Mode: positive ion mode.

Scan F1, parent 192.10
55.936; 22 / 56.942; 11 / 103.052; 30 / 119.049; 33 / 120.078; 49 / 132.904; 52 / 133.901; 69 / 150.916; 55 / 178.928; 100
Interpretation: Reads as inorganic or metal-containing ion. A better scan would help confirm this. (p = 0.78). Eluted at 6.8 min.

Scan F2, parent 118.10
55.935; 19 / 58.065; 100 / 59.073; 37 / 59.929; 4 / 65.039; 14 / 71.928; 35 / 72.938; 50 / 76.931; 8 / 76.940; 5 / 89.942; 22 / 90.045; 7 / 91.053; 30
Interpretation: No annotation. Eluted at 6.8 min.

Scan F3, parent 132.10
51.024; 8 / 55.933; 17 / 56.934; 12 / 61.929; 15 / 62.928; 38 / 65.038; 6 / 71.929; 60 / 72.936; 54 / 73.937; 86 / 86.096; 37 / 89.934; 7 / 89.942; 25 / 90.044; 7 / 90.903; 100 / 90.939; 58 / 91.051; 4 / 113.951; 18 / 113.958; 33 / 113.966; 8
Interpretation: Low-mass fragments fit 86.096 C5H12N+. Often a marker: 86.096 (leucine or isoleucine immonium); isomers are possible. The spectrum may be mixed. Eluted at 6.8 min.

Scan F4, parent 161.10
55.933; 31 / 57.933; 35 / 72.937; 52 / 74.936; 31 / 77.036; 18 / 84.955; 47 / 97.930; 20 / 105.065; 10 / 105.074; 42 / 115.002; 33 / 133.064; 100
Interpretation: Reads as inorganic or metal-containing ion. A better scan would help confirm this. (p = 0.78). Eluted at 6.8 min.

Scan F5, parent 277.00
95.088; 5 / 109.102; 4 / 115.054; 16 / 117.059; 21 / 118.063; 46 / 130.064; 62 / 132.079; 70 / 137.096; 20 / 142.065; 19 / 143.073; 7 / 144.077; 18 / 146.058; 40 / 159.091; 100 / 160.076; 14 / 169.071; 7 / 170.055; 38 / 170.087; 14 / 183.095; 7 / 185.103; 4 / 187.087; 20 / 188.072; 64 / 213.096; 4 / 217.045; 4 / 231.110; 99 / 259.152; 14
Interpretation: Reads as inorganic or metal-containing ion. A better scan would help confirm this. (p = 0.78). Eluted at 6.8 min.

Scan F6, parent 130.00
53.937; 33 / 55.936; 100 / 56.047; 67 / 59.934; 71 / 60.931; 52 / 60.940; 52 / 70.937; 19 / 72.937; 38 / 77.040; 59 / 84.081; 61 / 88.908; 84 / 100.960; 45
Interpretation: Reads as inorganic or metal-containing ion. (p = 0.80). Eluted at 6.9 min.

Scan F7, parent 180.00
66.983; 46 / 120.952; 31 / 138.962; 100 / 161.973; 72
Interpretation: Reads as inorganic or metal-containing ion. (p = 0.80). Eluted at 6.9 min.

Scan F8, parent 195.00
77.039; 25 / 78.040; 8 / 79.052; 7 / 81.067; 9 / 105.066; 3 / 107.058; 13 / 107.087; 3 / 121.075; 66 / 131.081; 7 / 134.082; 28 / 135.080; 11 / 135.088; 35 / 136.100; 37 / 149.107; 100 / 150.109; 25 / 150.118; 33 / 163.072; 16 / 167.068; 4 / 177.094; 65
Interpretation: Unassigned. Eluted at 6.9 min.

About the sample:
Organism: Mus musculus
Acquired on: ABI Sciex 5600 TripleTOF
Genotype: Ahr heterozygous (Ahr+/-)
Treatment: none (chow diet)
Material: serum
This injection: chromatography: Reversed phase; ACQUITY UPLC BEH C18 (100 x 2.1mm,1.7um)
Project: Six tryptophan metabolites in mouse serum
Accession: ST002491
